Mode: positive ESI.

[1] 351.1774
{"peakList": {"99.044": 3.27, "109.065": 2.93, "123.080": 2.61, "125.096": 2.30, "167.069": 2.23, "235.094": [100.00, "C11H16NaO4+"], "236.097": 14.49, "251.125": [6.68, "C12H20NaO4+"], "277.104": [10.49, "C13H18NaO5+"], "293.135": [24.57, "C14H22NaO5+"], "293.170": 2.08, "294.139": 4.02, "333.203": 10.29, "334.206": 2.83, "335.180": 3.01, "351.176": [51.60, "C17H28NaO6+ (precursor)"]}}
Annotation: Ion C17H28NaO6+, likely [M+Na]+ of C17H28O6; structure open. Retention 3.0 min.

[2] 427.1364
{"peakList": {"59.050": [11.91, "C3H7O+"], "71.049": [15.45, "C4H7O+"], "81.070": [14.06, "C6H9+"], "85.065": [17.14, "C5H9O+"], "93.071": [10.88, "C7H9+"], "95.049": [18.41, "C6H7O+"], "95.085": [12.68, "C7H11+"], "97.065": [11.67, "C6H9O+"], "99.044": [26.05, "C5H7O2+"], "107.086": [19.42, "C8H11+"], "109.065": [25.32, "C7H9O+"], "109.101": [11.32, "C8H13+"], "111.080": [12.26, "C7H11O+"], "123.082": 17.68, "125.098": 21.00, "127.075": [12.24, "C7H11O2+"], "127.112": [11.24, "C8H15O+"], "135.080": 12.44, "137.098": 9.85, "139.076": [11.39, "C8H11O2+"], "143.107": [13.12, "C8H15O2+"], "149.096": 13.65, "153.093": 9.58, "163.111": [11.76, "C11H15O+"], "165.091": [11.50, "C10H13O2+"], "167.072": 15.67, "230.055": 26.46, "427.138": [100.00, "C21H24NaO8+ (precursor)"]}}
Annotation: Ion C21H24NaO8+, likely [M+Na]+ of C21H24O8; structure open. Retention 3.0 min.

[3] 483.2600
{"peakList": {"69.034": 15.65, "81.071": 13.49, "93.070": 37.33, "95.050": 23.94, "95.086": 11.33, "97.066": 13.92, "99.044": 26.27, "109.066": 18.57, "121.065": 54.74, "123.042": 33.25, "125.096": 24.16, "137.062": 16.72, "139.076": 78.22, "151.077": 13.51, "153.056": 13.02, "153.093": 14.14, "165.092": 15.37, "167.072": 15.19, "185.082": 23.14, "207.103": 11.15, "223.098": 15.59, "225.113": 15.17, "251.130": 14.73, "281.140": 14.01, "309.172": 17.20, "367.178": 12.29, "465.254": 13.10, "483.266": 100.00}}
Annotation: By mass alone: 109.066 C7H9O+, 97.066 C6H9O+, 95.086 C7H11+, 95.050 C6H7O+, 93.070 C7H9+, 81.071 C6H9+, 69.034 C4H5O+. No confident formula. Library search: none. Retention 3.0 min.

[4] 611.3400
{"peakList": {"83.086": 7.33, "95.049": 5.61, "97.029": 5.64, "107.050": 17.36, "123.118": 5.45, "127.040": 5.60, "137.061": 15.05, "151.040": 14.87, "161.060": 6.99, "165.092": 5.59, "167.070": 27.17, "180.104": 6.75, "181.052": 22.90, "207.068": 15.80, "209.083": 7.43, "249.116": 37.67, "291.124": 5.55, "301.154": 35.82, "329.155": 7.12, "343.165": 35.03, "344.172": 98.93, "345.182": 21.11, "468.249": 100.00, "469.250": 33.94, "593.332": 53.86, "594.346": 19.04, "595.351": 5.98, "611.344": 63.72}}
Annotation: Mass differences fit H2O to 593.332. By mass alone: 123.118 C9H15+, 107.050 C7H7O+, 83.086 C6H11+. No confident formula. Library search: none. Retention 3.0 min.

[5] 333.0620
{"peakList": {"59.050": [0.75, "C3H7O+"], "71.050": [0.56, "C4H7O+"], "81.071": [0.90, "C6H9+"], "85.066": [0.90, "C5H9O+"], "93.071": [0.92, "C7H9+"], "95.050": [0.97, "C6H7O+"], "95.086": [0.91, "C7H11+"], "99.045": [1.26, "C5H7O2+"], "107.086": [1.29, "C8H11+"], "109.066": [1.00, "C7H9O+"], "109.102": [0.59, "C8H13+"], "119.087": 0.78, "121.066": 0.88, "123.082": 0.89, "125.096": 1.42, "127.076": [0.84, "C7H11O2+"], "135.082": 0.83, "137.060": [5.42, "C8H9O2+"], "137.098": 0.69, "141.092": 0.67, "143.109": 0.81, "167.070": [7.39, "C9H11O3+"], "167.108": 0.73, "168.074": 0.56, "177.053": 0.74, "181.050": 4.69, "288.102": 0.76, "333.062": [100.00, "C12H14N4NaO4S+ (precursor)"]}}
Annotation: [M+Na]+ of C12H14N4O4S; best candidate, uncertain: Sulfadimethoxine, COc1cc(NS(=O)(=O)c2ccc(N)cc2)nc(OC)n1. Another ion of the same compound would help confirm this. Retention 3.0 min.

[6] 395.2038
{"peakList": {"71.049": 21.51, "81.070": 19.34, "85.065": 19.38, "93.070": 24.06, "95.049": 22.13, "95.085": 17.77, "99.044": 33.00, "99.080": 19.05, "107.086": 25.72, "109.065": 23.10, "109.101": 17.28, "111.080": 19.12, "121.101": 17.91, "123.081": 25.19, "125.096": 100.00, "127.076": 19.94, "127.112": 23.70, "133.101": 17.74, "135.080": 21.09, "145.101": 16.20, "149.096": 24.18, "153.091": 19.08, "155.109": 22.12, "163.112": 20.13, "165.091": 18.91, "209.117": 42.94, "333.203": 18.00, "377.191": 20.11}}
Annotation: Mass differences fit H2O to 377.191. By mass alone: 145.101 C11H13+, 133.101 C10H13+, 109.101 C8H13+, 107.086 C8H11+, 95.085 C7H11+, 93.070 C7H9+, 81.070 C6H9+. Candidate ion formulas, none certain: C21H31O7+ 0.50; C19H32NaO7+ 0.39. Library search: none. Retention 3.0 min.

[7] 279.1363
{"peakList": {"81.070": [13.54, "C6H9+"], "93.070": [9.30, "C7H9+"], "95.085": [11.84, "C7H11+"], "99.044": [12.83, "C5H7O2+"], "107.049": [100.00, "C7H7O+"], "107.086": [12.02, "C8H11+"], "109.065": [15.54, "C7H9O+"], "109.101": [10.27, "C8H13+"], "119.086": [9.19, "C9H11+"], "121.065": [10.08, "C8H9O+"], "123.080": 10.32, "124.087": 14.67, "125.060": [10.14, "C7H9O2+"], "133.065": [53.27, "C9H9O+"], "135.081": 12.85, "145.065": [9.60, "C10H9O+"], "147.080": [30.52, "C10H11O+"], "149.023": 12.13, "161.096": [17.85, "C11H13O+"], "187.112": [29.13, "C13H15O+"], "204.044": 25.78, "211.076": [41.67, "C14H11O2+"], "225.091": [40.11, "C15H13O2+"], "237.091": [35.57, "C16H13O2+"], "238.099": 9.09, "243.137": 9.31, "261.153": 9.56, "262.141": 25.39}}
Annotation: Ion C19H19O2+, likely [M+H]+ of C19H18O2; structure open. This scan alone may not settle the call. Retention 3.0 min.
Chance of each structure for C19H18O2 [M+H]+: 33% Oc1ccc2cc1Oc1ccc(cc1)CCC=CC=CC2 | 3% Oc1ccc2cc1-c1cc(ccc1O)CCC=CC=CC2 | 64% other

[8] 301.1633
{"peakList": {"79.054": [6.51, "C6H7+"], "81.070": [7.93, "C6H9+"], "83.086": [5.13, "C6H11+"], "93.070": [12.68, "C7H9+"], "95.049": [4.13, "C6H7O+"], "95.085": [20.15, "C7H11+"], "97.065": [4.41, "C6H9O+"], "99.044": [5.94, "C5H7O2+"], "107.049": [17.26, "C7H7O+"], "107.086": [12.93, "C8H11+"], "108.052": 8.26, "117.070": 3.64, "119.086": [7.28, "C9H11+"], "121.065": 3.92, "121.101": 10.62, "125.060": 3.95, "135.117": [43.82, "C10H15+"], "136.120": 5.94, "137.060": [6.28, "C8H9O2+"], "145.101": [20.79, "C11H13+"], "163.112": [64.94, "C11H15O+"], "164.115": 8.95, "181.122": [14.51, "C11H17O2+"], "209.117": [4.26, "C12H17O3+"], "227.128": [100.00, "C12H19O4+"], "228.131": 14.40, "283.153": [29.17, "C15H23O5+"], "284.156": 5.49}}
Annotation: Ion C15H25O6+, likely [M+H]+ of C15H24O6; structure open. Retention 3.0 min.

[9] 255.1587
{"peakList": {"69.034": [5.13, "C4H5O+"], "71.049": [8.19, "C4H7O+"], "81.070": [5.77, "C6H9+"], "85.028": [4.39, "C4H5O2+"], "93.070": 2.81, "95.085": [7.85, "C7H11+"], "107.086": [4.01, "C8H11+"], "109.065": 3.13, "121.101": 3.70, "123.080": 12.54, "130.050": 7.88, "133.101": 3.58, "135.117": 2.83, "137.060": 2.80, "141.091": [26.98, "C8H13O2+"], "142.094": 2.86, "149.096": 2.62, "151.075": [11.60, "C9H11O2+"], "151.112": 3.35, "169.086": [100.00, "C9H13O3+"], "170.089": 11.31, "191.143": 2.94, "209.153": [16.06, "C13H21O2+"], "210.157": 2.66, "213.923": 4.98, "219.138": 3.04, "237.152": 4.20, "255.159": [9.51, "C14H23O4+ (precursor)"]}}
Annotation: Ion C14H23O4+, likely [M+H]+ of C14H22O4; structure open. Retention 3.0 min.

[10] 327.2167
{"peakList": {"59.050": [89.70, "C3H7O+"], "71.049": [49.58, "C4H7O+"], "81.070": [35.99, "C6H9+"], "83.049": [34.89, "C5H7O+"], "93.070": [50.49, "C7H9+"], "95.049": [43.48, "C6H7O+"], "95.085": [51.66, "C7H11+"], "97.065": [35.60, "C6H9O+"], "99.044": [100.00, "C5H7O2+"], "99.080": [35.94, "C6H11O+"], "101.060": [33.74, "C5H9O2+"], "107.086": [67.53, "C8H11+"], "109.065": [58.06, "C7H9O+"], "111.080": [34.33, "C7H11O+"], "121.101": 39.77, "123.081": 71.97, "125.060": [37.94, "C7H9O2+"], "125.096": 76.27, "127.075": [37.65, "C7H11O2+"], "127.112": [53.03, "C8H15O+"], "133.101": [35.50, "C10H13+"], "135.080": 35.60, "137.096": [35.40, "C9H13O+"], "143.109": 36.23, "153.091": [36.13, "C9H13O2+"], "155.107": [37.38, "C9H15O2+"], "163.112": [35.72, "C11H15O+"], "291.199": 33.91}}
Annotation: Ion C18H31O5+, likely [M+H]+ of C18H30O5; structure open. Retention 3.0 min.

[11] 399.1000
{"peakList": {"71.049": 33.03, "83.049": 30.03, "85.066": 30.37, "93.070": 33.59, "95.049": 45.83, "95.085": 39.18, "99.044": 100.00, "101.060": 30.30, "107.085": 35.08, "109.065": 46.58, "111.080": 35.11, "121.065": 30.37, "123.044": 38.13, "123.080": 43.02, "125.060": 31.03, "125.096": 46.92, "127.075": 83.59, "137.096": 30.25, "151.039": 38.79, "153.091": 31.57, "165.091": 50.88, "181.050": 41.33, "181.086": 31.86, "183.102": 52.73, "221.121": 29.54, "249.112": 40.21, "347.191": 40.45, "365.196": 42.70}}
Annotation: By mass alone: 107.085 C8H11+, 95.085 C7H11+, 93.070 C7H9+, 85.066 C5H9O+. Candidate ion formulas, none certain: C20H19N2O5S+ 0.11. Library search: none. Retention 3.1 min.

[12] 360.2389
{"peakList": {"59.050": [41.21, "C3H7O+"], "71.049": [40.94, "C4H7O+"], "81.070": [30.71, "C6H9+"], "93.070": [33.69, "C7H9+"], "95.049": [32.79, "C6H7O+"], "95.085": [39.58, "C7H11+"], "97.065": [29.61, "C6H9O+"], "99.044": [100.00, "C5H7O2+"], "101.060": [36.30, "C5H9O2+"], "107.086": [41.63, "C8H11+"], "109.065": [49.58, "C7H9O+"], "121.102": 28.30, "123.082": 43.87, "125.060": [36.96, "C7H9O2+"], "125.096": 55.18, "141.091": [28.91, "C8H13O2+"], "143.107": [38.53, "C8H15O2+"], "153.091": [37.04, "C9H13O2+"], "155.107": [29.61, "C9H15O2+"], "165.091": [28.42, "C10H13O2+"], "167.070": [42.09, "C9H11O3+"], "181.050": [38.43, "C9H9O4+"], "289.184": 41.48, "291.200": 28.30, "307.195": 70.41, "309.204": 40.33, "325.169": 36.40, "325.206": 46.75}}
Annotation: Ion C18H34NO6+, likely [M+NH4]+ of C18H30O6; structure open. Retention 3.1 min.

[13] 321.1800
{"peakList": {"55.055": [12.02, "C4H7+"], "71.049": [7.66, "C4H7O+"], "83.086": [23.50, "C6H11+"], "93.070": [8.39, "C7H9+"], "95.049": [9.54, "C6H7O+"], "99.044": [9.98, "C5H7O2+"], "107.086": [9.45, "C8H11+"], "108.081": [51.42, "C7H10N+"], "109.065": [9.42, "C7H9O+"], "123.081": 8.46, "125.096": 10.58, "126.091": [47.80, "C7H12NO+"], "135.080": 16.66, "136.076": [12.37, "C8H10NO+"], "137.096": [9.31, "C9H13O+"], "150.091": [71.63, "C9H12NO+"], "168.102": [100.00, "C9H14NO2+"], "169.105": 11.47, "178.086": [56.45, "C10H12NO2+"], "196.097": [26.44, "C10H14NO3+"], "233.165": [8.01, "C14H21N2O+"], "259.085": 20.52, "275.175": [29.91, "C16H23N2O2+"], "276.178": 8.10, "277.100": 12.51, "293.185": [7.98, "C16H25N2O3+"], "299.080": 13.13, "303.169": [27.37, "C17H23N2O3+"]}}
Annotation: Ion C17H25N2O4+, likely [M+H]+ of C17H24N2O4; structure open. Retention 3.1 min.

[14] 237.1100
{"peakList": {"55.935": 2.44, "71.049": [3.95, "C4H7O+"], "81.070": [3.44, "C6H9+"], "93.070": [3.46, "C7H9+"], "95.049": [3.27, "C6H7O+"], "95.085": [4.20, "C7H11+"], "99.080": [7.20, "C6H11O+"], "107.085": [4.81, "C8H11+"], "109.065": [4.60, "C7H9O+"], "121.065": [2.35, "C8H9O+"], "121.101": 2.95, "123.080": 5.26, "125.096": 2.57, "127.112": [4.13, "C8H15O+"], "133.101": [2.51, "C10H13+"], "135.080": 3.06, "137.060": [2.38, "C8H9O2+"], "139.075": [17.04, "C8H11O2+"], "149.096": 4.23, "151.075": [10.86, "C9H11O2+"], "183.912": 2.38, "192.141": 5.62, "193.162": 2.34, "213.923": 9.28, "219.138": 8.25, "220.138": 5.11, "221.154": 2.69, "237.110": [100.00, "C11H18NaO4+ (precursor)"]}}
Annotation: Ion C11H18NaO4+, likely [M+Na]+ of C11H18O4; structure open. Another ion of the same compound would help confirm this. Retention 3.1 min.

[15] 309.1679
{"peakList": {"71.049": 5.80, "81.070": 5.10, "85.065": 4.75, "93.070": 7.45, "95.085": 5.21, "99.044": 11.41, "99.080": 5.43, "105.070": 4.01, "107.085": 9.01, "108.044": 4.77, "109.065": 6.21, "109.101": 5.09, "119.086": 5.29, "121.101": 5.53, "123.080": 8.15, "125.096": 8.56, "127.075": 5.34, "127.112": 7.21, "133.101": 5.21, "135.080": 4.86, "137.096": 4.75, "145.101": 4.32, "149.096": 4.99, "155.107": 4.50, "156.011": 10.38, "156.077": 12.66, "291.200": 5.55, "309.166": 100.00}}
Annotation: By mass alone: 145.101 C11H13+, 133.101 C10H13+, 119.086 C9H11+, 109.101 C8H13+, 107.085 C8H11+, 105.070 C8H9+, 95.085 C7H11+, 93.070 C7H9+, 81.070 C6H9+. No confident formula. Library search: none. Retention 3.1 min.

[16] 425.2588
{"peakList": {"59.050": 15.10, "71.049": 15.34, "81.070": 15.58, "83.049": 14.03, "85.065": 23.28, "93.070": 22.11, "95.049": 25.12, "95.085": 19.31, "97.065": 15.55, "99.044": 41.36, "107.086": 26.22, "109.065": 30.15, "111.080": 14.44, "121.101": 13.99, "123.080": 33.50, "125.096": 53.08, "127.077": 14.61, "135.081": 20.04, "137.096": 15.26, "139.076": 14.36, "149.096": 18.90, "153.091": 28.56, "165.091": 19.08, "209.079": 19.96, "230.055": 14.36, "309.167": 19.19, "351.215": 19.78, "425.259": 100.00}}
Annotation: By mass alone: 107.086 C8H11+, 95.085 C7H11+, 93.070 C7H9+, 81.070 C6H9+, 59.050 C3H7O+. No confident formula. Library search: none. Retention 3.1 min.

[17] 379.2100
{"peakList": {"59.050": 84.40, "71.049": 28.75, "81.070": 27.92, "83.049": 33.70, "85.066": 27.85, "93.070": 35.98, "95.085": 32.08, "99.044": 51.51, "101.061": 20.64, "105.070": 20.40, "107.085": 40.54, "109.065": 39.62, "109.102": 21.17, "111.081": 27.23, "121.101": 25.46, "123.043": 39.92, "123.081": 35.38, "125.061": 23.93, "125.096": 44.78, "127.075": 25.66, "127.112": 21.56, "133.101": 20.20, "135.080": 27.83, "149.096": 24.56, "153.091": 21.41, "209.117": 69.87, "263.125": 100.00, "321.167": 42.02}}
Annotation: By mass alone: 133.101 C10H13+, 109.102 C8H13+, 107.085 C8H11+, 105.070 C8H9+, 101.061 C5H9O2+, 95.085 C7H11+, 93.070 C7H9+, 85.066 C5H9O+, 81.070 C6H9+, 59.050 C3H7O+. No confident formula. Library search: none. Retention 3.1 min.

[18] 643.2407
{"peakList": {"81.034": 2.44, "107.050": [4.91, "C7H7O+"], "123.045": [4.33, "C7H7O2+"], "125.061": 5.09, "137.060": [6.81, "C8H9O2+"], "149.062": 5.08, "151.039": [100.00, "C8H7O3+"], "152.042": 7.26, "161.062": 5.39, "163.077": 3.10, "167.036": 4.08, "167.070": [25.42, "C9H11O3+"], "168.076": 3.60, "169.049": [11.46, "C8H9O4+"], "173.060": [6.76, "C11H9O2+"], "181.049": [25.24, "C9H9O4+"], "191.070": [5.73, "C11H11O3+"], "207.068": 3.80, "209.084": 4.50, "233.083": 3.29, "295.085": 3.37, "313.096": 3.29, "385.136": [4.35, "C14H25O12+"], "447.353": 3.92}}
Annotation: Ion C33H39O13+, likely [M+H]+ of C33H38O13; structure open. Likely class: Tannins. Retention 3.1 min.

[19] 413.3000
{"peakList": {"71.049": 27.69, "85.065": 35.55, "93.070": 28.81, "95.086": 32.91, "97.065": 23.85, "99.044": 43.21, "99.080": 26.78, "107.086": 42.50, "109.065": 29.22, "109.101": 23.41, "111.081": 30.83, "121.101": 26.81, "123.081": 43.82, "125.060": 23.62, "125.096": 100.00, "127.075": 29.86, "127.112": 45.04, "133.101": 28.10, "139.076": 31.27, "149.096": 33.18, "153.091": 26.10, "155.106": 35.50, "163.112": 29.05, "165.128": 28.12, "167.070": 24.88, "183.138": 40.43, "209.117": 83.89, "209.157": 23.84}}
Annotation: By mass alone: 133.101 C10H13+, 109.101 C8H13+, 107.086 C8H11+, 95.086 C7H11+, 93.070 C7H9+. Candidate ion formulas, none certain: C22H41N2O5+ 0.41; C25H42NaO3+ 0.16. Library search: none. Retention 3.1 min.

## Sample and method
Organism or sample type: Homo sapiens
Instrument: Q Exactive
Preparation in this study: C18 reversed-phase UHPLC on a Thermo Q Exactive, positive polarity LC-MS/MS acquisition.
Method: C18 RP-UHPLC, positive mode, Q Exactive
Material: feces
Study: ONR HumanStudy
Repository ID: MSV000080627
